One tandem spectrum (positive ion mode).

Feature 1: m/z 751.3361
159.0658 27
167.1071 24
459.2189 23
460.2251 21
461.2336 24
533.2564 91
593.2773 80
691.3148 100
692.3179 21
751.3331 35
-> No confident match or formula. RT = 7.9 min

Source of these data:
Source: Euphorbiaceae
Instrument: Q-Exactive Plus
Preparation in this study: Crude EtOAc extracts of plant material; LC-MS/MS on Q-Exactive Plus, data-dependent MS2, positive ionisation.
Method: Q-Exactive Plus, ddMS2, positive mode
Setting: New Caledonia
Material: plant crude extract
Extract: ethyl acetate
Data set: New Caledonian Euphorbiaceae part2
MassIVE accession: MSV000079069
